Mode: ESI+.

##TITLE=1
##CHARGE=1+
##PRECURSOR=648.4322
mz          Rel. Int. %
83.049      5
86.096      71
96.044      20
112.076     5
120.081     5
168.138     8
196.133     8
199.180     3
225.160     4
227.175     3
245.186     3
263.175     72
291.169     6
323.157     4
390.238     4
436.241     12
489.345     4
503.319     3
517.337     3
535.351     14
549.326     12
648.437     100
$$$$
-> Small ions: 168.138 C10H18NO+, 120.081 C8H10N+, 112.076 C6H10NO+, 96.044 C5H6NO+, 86.096 C5H12N+, 83.049 C5H7O+. Formula: undetermined. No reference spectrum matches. Eluted at 3.6 min.

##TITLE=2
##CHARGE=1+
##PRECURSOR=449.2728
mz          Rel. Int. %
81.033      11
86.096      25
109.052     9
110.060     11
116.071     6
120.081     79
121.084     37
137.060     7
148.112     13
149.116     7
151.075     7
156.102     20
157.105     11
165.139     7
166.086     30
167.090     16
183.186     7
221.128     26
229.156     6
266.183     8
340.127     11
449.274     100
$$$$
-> Small ions: 165.139 C10H17N2+, 156.102 C8H14NO2+, 148.112 C10H14N+, 120.081 C8H10N+, 116.071 C5H10NO2+, 110.060 C6H8NO+, 86.096 C5H12N+, 81.033 C5H5O+. Formula: undetermined. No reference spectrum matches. Eluted at 3.6 min.

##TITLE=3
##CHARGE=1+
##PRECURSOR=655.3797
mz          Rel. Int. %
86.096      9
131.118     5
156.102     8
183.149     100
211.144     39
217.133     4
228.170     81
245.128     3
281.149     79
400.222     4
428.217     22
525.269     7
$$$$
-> Ion C34H51N6O7+, likely [M+H]+ of C34H50N6O7; structure open. (p = 0.84). Eluted at 3.7 min.
Assigned peaks: 86.096: C5H12N+; 131.118: C6H15N2O+; 156.102: C8H14NO2+; 183.149: C10H19N2O+; 211.144: C11H19N2O2+; 228.170: C11H22N3O2+; 281.149: C14H21N2O4+; 428.217: C23H30N3O5+; 525.269: C28H37N4O6+

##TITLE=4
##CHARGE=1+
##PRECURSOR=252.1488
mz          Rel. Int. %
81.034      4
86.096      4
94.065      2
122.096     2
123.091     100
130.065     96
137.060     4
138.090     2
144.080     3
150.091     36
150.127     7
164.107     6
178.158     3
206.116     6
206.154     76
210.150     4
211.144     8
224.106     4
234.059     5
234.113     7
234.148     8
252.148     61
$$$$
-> Tentative composition C16H18N3+. This spectrum alone may not be enough to confirm it. (p = 0.70). Eluted at 3.8 min.
Assigned peaks: 123.091: C7H11N2+; 130.065: C9H8N+; 252.148: precursor

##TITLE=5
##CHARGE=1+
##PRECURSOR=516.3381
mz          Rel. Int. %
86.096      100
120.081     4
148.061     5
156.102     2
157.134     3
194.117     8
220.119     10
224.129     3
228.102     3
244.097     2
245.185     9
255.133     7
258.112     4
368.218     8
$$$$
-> Ion C24H46N5O7+, likely [M+NH4]+ of C24H42N4O7; structure open. Another ion of the same compound would help confirm this. (p = 0.88). Eluted at 3.8 min.
Assigned peaks: 86.096: C5H12N+; 120.081: C8H10N+; 148.061: C6H6N5+; 194.117: C11H16NO2+; 220.119: C10H14N5O+; 245.185: C12H25N2O3+; 255.133: C12H19N2O4+; 258.112: C15H16NO3+

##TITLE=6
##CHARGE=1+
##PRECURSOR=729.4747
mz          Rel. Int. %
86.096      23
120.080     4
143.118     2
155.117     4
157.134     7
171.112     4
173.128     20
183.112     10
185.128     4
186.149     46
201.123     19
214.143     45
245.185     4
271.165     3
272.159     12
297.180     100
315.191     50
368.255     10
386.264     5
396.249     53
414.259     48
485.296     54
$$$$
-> Small ions: 173.128 C8H17N2O2+, 157.134 C8H17N2O+, 86.096 C5H12N+. Formula: undetermined. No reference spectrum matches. Eluted at 3.9 min.

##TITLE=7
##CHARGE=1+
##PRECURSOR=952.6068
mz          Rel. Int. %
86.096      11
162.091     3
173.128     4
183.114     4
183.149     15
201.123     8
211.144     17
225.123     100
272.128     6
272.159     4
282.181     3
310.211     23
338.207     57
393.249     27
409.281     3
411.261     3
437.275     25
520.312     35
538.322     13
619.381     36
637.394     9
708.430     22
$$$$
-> Tentative composition C46H82N9O12+. (p = 0.54). Eluted at 3.9 min.
Assigned peaks: 86.096: C5H12N+; 183.149: C10H19N2O+; 201.123: C9H17N2O3+; 211.144: C11H19N2O2+; 225.123: C11H17N2O3+; 272.128: C16H18NO3+; 272.159: C12H22N3O4+; 310.211: C16H28N3O3+

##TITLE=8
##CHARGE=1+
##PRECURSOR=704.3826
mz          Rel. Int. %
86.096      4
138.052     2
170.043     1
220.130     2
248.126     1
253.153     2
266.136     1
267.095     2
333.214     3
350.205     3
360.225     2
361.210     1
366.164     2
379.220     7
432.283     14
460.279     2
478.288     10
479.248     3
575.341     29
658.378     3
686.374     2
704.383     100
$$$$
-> Neutral losses: C5H7NO3 to 575.341. Small ions: 86.096 C5H12N+. Formula: undetermined. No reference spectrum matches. Eluted at 4.0 min.

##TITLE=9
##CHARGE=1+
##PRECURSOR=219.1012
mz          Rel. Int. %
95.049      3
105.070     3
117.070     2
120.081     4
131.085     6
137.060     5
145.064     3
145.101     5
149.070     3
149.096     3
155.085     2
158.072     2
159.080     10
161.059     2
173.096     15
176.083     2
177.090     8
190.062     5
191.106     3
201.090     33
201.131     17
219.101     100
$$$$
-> Neutral losses: H2O to 201.090, C2H2O to 177.090, CH2O2 to 173.096, C2H4O2 to 159.080. Small ions: 155.085 C12H11+, 149.096 C10H13O+, 145.101 C11H13+, 137.060 C8H9O2+, 131.085 C10H11+, 117.070 C9H9+, 105.070 C8H9+, 95.049 C6H7O+. Formula: undetermined. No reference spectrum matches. Eluted at 4.0 min.

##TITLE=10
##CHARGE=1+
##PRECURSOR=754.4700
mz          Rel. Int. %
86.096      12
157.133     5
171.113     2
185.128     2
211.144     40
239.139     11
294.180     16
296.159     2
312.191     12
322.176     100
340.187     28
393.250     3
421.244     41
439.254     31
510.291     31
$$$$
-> Small ions: 157.133 C8H17N2O+, 86.096 C5H12N+. Formula: undetermined. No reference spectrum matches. Eluted at 4.1 min.

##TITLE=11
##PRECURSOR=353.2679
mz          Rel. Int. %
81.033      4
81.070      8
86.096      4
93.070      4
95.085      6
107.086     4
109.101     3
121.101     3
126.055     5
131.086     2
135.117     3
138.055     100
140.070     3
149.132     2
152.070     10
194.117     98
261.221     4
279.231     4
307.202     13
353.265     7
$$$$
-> Composition C21H37O4+; not identified further. Another ion of the same compound would help confirm this. Much of the strong signal is not assigned to this ion. Eluted at 4.2 min.

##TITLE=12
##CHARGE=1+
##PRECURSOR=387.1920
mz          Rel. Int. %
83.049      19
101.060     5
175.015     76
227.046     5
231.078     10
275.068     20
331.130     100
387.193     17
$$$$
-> Tentative composition C21H27N2O5+. This scan alone may not settle the call. Eluted at 4.4 min.

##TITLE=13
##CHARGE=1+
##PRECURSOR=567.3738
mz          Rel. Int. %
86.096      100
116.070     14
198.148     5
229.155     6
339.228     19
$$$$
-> Small ions: 116.070 C5H10NO2+, 86.096 C5H12N+. Candidate ion formulas, none certain: C29H51N4O7+ (score 0.17, explains 100%). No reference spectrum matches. Eluted at 4.6 min.

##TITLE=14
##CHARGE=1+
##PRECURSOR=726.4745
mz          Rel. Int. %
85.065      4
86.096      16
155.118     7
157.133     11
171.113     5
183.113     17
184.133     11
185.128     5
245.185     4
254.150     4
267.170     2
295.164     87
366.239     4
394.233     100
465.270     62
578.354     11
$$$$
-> Small ions: 157.133 C8H17N2O+, 155.118 C8H15N2O+, 86.096 C5H12N+. Formula: undetermined. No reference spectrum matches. Eluted at 4.6 min.

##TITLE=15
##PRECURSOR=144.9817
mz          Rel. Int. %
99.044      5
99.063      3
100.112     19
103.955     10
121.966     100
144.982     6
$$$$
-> Formula: undetermined. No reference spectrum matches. Eluted at 6.8 min.

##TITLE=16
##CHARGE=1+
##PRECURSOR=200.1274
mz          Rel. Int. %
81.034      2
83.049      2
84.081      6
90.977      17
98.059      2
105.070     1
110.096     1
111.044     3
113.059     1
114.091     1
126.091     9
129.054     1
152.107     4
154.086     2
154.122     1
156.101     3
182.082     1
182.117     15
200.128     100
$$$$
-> Composition C10H18NO3+; not identified further. (p = 0.99). Eluted at 7.0 min.
Assigned peaks: 81.034: C5H5O+; 83.049: C5H7O+; 84.081: C5H10N+; 98.059: C5H8NO+; 105.070: C8H9+; 110.096: C7H12N+; 111.044: C6H7O2+; 114.091: C6H12NO+; 126.091: C7H12NO+; 129.054: C6H9O3+; 152.107: C9H14NO+; 154.086: C8H12NO2+; 156.101: C8H14NO2+; 182.117: C10H16NO2+; 200.128: precursor

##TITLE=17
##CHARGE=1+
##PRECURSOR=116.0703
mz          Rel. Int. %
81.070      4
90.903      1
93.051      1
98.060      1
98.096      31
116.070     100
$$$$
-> Tentative composition C5H10NO2+. Eluted at 7.9 min.

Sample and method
MS platform: Q Exactive
Run type: standard
Material: coffee stain extract
Method: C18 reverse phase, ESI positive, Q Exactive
Extract: methanol-water (1:1)
Title: phase2 1000 teeth
